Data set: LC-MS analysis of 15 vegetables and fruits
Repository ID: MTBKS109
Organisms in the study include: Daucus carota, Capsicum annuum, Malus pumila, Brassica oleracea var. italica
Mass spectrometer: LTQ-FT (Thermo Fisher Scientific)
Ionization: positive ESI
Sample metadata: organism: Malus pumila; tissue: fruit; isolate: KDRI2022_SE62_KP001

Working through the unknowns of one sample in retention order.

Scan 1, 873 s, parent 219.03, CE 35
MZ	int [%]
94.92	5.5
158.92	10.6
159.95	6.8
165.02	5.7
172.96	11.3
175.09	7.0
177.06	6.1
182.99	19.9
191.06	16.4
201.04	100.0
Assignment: Ion formula probably C9H8NaO5+. This spectrum alone may not be enough to confirm it.

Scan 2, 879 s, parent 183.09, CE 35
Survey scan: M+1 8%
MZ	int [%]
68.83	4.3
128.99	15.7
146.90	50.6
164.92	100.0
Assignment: Ion formula probably C6H15O6+. This spectrum alone may not be enough to confirm it.

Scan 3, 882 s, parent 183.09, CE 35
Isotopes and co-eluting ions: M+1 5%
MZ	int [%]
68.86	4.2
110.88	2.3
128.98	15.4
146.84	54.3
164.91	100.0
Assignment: Ion formula probably C6H15O6+. This spectrum alone may not be enough to confirm it.

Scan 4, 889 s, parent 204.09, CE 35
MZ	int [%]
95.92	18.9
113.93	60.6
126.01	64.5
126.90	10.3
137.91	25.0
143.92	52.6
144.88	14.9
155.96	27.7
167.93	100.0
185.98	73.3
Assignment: Ion formula probably C8H14NO5+. This spectrum alone may not be enough to confirm it.

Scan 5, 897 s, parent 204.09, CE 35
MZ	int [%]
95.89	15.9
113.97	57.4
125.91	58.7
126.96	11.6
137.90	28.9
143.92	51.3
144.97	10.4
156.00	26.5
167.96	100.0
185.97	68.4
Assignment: Ion formula probably C8H14NO5+. This spectrum alone may not be enough to confirm it.

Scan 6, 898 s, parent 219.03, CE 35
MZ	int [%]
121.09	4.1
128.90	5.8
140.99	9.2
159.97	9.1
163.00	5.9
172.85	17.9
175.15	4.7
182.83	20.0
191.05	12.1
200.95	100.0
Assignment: Ion formula probably C9H8NaO5+. This spectrum alone may not be enough to confirm it.

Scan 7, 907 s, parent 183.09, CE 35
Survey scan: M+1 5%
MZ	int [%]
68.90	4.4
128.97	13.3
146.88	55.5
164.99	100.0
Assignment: Ion formula probably C6H15O6+. This spectrum alone may not be enough to confirm it.

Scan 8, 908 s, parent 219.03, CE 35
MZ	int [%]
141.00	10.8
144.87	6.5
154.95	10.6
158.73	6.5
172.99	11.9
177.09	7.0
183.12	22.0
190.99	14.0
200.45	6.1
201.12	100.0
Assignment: Ion formula probably C9H8NaO5+. This spectrum alone may not be enough to confirm it.

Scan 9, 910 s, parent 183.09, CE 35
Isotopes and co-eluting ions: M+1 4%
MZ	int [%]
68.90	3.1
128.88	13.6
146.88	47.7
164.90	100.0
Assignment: Ion formula probably C6H15O6+. This spectrum alone may not be enough to confirm it.

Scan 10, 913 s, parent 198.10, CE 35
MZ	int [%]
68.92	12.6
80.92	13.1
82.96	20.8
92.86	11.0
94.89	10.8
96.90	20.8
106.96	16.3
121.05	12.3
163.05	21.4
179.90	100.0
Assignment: Ion formula probably C6H16NO6+. This spectrum alone may not be enough to confirm it.

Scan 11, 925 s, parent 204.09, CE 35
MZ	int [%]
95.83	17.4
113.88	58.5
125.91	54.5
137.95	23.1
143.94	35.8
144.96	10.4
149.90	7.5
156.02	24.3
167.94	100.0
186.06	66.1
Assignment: Ion formula probably C8H14NO5+. This spectrum alone may not be enough to confirm it.

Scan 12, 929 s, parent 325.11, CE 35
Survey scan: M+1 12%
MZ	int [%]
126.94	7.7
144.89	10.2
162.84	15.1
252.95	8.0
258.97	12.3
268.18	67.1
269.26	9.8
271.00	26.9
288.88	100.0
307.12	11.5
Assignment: Ion formula probably C12H21O10+. This spectrum alone may not be enough to confirm it.

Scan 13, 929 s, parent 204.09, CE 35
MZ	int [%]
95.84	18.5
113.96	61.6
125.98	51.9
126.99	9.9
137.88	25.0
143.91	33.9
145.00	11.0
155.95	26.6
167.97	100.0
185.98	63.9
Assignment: Ion formula probably C8H14NO5+. This spectrum alone may not be enough to confirm it.

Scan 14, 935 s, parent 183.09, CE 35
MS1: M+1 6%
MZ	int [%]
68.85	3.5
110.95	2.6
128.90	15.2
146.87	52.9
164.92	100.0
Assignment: Ion formula probably C6H15O6+. This spectrum alone may not be enough to confirm it.

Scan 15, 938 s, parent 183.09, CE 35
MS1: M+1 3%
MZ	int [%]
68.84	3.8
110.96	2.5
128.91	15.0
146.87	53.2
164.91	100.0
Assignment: Ion formula probably C6H15O6+. This spectrum alone may not be enough to confirm it.

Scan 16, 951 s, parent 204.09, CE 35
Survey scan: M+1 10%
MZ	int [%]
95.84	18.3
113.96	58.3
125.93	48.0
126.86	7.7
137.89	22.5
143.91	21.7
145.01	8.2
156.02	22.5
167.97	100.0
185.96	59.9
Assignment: Ion formula probably C8H14NO5+. This spectrum alone may not be enough to confirm it.

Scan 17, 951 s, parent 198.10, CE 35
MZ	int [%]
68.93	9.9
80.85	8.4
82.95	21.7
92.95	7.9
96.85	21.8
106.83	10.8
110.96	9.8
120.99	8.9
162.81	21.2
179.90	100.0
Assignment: Ion formula probably C6H16NO6+. This spectrum alone may not be enough to confirm it.

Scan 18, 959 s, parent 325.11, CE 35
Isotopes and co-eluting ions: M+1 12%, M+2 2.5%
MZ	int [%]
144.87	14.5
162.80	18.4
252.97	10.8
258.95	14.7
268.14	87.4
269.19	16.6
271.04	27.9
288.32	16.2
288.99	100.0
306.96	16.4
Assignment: Ion formula probably C12H21O10+. This spectrum alone may not be enough to confirm it.

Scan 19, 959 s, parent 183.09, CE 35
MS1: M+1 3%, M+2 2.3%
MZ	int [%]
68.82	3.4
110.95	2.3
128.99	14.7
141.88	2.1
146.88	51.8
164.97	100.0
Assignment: Ion formula probably C6H15O6+. This spectrum alone may not be enough to confirm it.

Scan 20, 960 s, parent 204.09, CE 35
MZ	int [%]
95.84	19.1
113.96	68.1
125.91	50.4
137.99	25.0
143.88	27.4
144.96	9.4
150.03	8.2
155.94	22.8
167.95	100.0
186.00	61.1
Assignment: Ion formula probably C8H14NO5+. This spectrum alone may not be enough to confirm it.

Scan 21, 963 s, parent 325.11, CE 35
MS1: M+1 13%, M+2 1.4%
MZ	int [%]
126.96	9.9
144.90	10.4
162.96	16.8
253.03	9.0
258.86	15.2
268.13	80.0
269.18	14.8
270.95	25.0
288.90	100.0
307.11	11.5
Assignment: Ion formula probably C12H21O10+. This spectrum alone may not be enough to confirm it.

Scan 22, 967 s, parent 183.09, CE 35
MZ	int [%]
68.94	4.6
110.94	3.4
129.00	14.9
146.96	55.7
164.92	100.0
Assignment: Ion formula probably C6H15O6+. This spectrum alone may not be enough to confirm it.

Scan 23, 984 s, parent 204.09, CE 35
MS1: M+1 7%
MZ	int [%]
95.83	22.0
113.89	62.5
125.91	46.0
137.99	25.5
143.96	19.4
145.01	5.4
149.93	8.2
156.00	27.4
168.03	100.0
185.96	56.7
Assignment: Ion formula probably C8H14NO5+. This spectrum alone may not be enough to confirm it.

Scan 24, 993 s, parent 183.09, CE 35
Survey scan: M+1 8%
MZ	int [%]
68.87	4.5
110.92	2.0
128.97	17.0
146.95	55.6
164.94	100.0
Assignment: Ion formula probably C6H15O6+. This spectrum alone may not be enough to confirm it.

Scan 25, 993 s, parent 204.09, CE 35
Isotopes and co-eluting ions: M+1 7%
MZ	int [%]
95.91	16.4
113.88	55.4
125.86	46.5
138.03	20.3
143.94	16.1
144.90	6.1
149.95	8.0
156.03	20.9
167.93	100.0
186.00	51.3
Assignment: Ion formula probably C8H14NO5+. This spectrum alone may not be enough to confirm it.

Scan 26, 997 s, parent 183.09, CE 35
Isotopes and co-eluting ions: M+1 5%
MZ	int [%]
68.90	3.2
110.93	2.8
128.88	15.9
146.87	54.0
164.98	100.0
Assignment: Ion formula probably C6H15O6+. This spectrum alone may not be enough to confirm it.

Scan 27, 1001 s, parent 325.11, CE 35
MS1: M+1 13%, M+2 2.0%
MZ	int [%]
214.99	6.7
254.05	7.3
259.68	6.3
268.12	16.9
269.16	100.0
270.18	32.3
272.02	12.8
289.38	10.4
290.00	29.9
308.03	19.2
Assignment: Ion formula probably C12H21O10+. This spectrum alone may not be enough to confirm it.

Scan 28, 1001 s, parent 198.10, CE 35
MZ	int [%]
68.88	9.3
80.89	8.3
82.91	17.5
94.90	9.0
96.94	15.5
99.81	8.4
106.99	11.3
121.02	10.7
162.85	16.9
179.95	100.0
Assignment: Ion formula probably C6H16NO6+. This spectrum alone may not be enough to confirm it.

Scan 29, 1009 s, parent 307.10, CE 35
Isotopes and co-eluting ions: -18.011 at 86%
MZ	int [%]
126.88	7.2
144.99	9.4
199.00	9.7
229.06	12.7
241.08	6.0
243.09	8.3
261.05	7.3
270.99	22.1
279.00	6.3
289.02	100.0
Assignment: Ion formula probably C12H19O9+. This spectrum alone may not be enough to confirm it.

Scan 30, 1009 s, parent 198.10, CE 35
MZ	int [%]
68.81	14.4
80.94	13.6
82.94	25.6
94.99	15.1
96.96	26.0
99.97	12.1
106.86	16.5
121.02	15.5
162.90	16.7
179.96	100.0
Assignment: Ion formula probably C6H16NO6+. This spectrum alone may not be enough to confirm it.

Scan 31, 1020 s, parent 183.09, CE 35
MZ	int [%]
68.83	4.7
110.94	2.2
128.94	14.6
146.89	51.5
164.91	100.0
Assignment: Ion formula probably C6H15O6+. This spectrum alone may not be enough to confirm it.

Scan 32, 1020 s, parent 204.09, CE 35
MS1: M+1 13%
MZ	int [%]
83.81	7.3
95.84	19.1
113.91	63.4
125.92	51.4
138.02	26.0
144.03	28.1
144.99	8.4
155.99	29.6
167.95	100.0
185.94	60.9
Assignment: Ion formula probably C8H14NO5+. This spectrum alone may not be enough to confirm it.

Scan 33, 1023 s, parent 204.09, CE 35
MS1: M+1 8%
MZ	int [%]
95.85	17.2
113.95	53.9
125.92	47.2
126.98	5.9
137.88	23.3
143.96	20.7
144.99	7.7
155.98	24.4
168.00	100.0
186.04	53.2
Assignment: Ion formula probably C8H14NO5+. This spectrum alone may not be enough to confirm it.

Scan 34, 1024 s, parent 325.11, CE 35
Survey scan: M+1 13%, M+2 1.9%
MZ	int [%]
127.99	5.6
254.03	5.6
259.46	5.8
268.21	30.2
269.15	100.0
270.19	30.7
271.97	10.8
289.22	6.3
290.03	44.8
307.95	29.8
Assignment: Ion formula probably C12H21O10+. This spectrum alone may not be enough to confirm it.
